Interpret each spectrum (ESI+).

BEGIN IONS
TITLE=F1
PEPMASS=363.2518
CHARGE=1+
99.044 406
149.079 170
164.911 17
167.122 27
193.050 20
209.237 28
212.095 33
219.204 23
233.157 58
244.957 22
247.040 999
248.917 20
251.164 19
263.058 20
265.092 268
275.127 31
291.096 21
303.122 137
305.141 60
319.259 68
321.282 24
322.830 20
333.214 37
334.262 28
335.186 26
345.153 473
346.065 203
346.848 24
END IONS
Ion formula probably C22H35O4+. This scan alone may not settle the call. Some main peaks are unassigned, so the spectrum may be mixed. Retention 31 s.

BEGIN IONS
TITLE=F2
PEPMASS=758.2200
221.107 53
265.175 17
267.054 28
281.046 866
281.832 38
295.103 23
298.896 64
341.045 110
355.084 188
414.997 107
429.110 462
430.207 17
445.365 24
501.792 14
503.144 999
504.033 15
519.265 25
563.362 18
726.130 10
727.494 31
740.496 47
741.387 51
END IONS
Reads as siloxane background ion. This scan alone may not settle the call. (p = 0.93). Retention 14 s.

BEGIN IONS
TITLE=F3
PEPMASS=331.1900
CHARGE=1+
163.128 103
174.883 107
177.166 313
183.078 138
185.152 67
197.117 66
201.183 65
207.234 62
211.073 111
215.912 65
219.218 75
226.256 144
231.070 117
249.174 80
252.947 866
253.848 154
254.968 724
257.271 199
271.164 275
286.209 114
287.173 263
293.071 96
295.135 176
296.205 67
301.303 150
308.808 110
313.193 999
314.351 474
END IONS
Ion formula probably C20H27O4+. This scan alone may not settle the call. Some main peaks are unassigned, so the spectrum may be mixed. Retention 105 s.

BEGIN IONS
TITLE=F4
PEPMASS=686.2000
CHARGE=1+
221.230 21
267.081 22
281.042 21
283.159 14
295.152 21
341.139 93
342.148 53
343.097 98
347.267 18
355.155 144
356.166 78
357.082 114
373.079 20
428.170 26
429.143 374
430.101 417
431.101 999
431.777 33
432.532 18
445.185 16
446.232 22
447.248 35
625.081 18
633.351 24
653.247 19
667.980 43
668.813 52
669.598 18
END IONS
Reads as siloxane background ion. This scan alone may not settle the call. (p = 0.93). Retention 25 s.

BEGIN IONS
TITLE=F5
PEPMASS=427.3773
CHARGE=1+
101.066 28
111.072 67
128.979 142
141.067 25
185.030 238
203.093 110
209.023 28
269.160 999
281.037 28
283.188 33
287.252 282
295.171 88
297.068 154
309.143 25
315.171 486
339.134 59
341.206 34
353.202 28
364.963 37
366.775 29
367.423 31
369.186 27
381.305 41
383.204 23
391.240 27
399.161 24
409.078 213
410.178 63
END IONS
Ion formula probably C26H51O4+. This scan alone may not settle the call. Some main peaks are unassigned, so the spectrum may be mixed. Retention 40 s.

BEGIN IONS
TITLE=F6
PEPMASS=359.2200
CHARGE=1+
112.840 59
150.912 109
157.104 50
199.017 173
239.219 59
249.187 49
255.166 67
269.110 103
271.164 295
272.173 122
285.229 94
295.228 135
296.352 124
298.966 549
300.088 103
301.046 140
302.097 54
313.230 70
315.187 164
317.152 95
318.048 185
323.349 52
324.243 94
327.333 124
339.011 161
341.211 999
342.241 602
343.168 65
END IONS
Ion formula C22H31O4+; adduct and structure open. Some main peaks are unassigned, so the spectrum may be mixed. Retention 95 s.

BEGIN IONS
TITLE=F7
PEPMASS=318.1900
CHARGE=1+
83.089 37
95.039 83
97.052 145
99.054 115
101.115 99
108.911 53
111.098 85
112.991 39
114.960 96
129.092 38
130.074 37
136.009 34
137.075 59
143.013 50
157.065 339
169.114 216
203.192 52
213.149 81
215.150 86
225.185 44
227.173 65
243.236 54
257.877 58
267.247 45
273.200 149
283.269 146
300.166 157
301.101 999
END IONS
Ion formula C15H28NO6+; adduct and structure open. This scan alone may not settle the call. Some main peaks are unassigned, so the spectrum may be mixed. Retention 17 s.

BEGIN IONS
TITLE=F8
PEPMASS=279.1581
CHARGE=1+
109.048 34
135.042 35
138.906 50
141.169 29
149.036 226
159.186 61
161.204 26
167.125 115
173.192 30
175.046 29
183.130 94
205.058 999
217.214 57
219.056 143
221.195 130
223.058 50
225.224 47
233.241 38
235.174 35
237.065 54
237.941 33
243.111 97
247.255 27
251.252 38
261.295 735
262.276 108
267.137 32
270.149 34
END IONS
Ion formula C16H23O4+; adduct and structure open. This scan alone may not settle the call. Some main peaks are unassigned, so the spectrum may be mixed. Retention 90 s.

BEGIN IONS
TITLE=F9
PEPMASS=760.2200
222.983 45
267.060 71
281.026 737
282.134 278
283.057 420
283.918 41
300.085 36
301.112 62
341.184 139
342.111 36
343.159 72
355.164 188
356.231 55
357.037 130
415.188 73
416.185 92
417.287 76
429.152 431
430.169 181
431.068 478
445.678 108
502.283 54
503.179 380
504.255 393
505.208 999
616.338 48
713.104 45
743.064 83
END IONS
Reads as siloxane background ion. This scan alone may not settle the call. (p = 0.93). Retention 36 s.

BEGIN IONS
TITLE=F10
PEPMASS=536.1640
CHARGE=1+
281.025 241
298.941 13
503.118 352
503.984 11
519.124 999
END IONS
Reads as siloxane background ion. This scan alone may not settle the call. (p = 0.93). Retention 66 s.

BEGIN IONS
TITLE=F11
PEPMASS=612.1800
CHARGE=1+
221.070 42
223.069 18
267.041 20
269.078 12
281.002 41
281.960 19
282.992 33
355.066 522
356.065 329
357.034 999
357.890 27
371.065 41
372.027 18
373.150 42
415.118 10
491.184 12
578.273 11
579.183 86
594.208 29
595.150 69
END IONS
Reads as siloxane background ion. This scan alone may not settle the call. (p = 0.92). Retention 8 s.

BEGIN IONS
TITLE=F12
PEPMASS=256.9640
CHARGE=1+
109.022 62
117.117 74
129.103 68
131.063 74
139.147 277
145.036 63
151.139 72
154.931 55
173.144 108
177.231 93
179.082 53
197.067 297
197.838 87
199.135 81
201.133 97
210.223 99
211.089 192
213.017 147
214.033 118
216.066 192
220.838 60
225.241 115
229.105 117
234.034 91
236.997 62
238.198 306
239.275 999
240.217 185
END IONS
Reads as inorganic or metal-containing ion. This scan alone may not settle the call. (p = 0.78). Retention 12 s.

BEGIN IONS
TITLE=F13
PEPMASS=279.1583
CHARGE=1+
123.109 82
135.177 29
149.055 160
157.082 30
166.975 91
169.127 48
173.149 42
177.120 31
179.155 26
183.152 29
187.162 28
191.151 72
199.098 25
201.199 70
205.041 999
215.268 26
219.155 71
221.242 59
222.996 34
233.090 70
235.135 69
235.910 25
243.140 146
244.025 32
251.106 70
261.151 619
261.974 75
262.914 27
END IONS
Ion formula probably C16H23O4+. Some main peaks are unassigned, so the spectrum may be mixed. Retention 26 s.

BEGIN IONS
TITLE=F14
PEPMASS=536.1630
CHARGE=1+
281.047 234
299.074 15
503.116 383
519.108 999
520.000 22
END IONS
Reads as siloxane background ion. This scan alone may not settle the call. (p = 0.93). Retention 3 s.

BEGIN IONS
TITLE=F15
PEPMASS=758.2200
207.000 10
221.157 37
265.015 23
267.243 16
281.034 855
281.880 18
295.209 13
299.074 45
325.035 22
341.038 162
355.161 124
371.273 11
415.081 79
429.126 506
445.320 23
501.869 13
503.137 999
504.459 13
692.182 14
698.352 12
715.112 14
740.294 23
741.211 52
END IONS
Reads as siloxane background ion. This scan alone may not settle the call. (p = 0.93). Retention 76 s.

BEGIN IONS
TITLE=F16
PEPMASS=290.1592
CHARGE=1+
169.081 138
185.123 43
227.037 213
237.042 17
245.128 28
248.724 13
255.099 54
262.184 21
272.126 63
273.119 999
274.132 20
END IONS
Ion formula C13H24NO6+; adduct and structure open. This scan alone may not settle the call. Retention 99 s.

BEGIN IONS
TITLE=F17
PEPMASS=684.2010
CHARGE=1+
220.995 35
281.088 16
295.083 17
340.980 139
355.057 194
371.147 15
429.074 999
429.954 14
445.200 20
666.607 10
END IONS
Reads as siloxane background ion. This scan alone may not settle the call. (p = 0.93). Retention 70 s.

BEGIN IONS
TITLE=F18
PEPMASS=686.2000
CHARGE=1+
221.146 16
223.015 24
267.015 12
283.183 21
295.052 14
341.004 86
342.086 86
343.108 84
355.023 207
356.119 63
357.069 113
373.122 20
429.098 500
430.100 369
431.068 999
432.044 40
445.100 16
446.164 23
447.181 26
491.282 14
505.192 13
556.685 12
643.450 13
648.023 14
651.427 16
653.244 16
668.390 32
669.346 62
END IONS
Reads as siloxane background ion. This scan alone may not settle the call. (p = 0.93). Retention 91 s.

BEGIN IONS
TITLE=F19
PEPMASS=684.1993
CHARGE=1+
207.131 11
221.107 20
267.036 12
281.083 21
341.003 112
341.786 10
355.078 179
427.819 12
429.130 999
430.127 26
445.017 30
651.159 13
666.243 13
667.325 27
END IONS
Reads as siloxane background ion. This scan alone may not settle the call. (p = 0.93). Retention 6 s.

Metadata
Organism: Homo sapiens
MS platform: LTQ Orbitrap Velos
Sample metadata: method: lipidomics LC-MS/MS, HSST3 column, positive mode; time: 0 h; material: primary lung fibroblasts; treatment: icMERS-CoV infection
Study: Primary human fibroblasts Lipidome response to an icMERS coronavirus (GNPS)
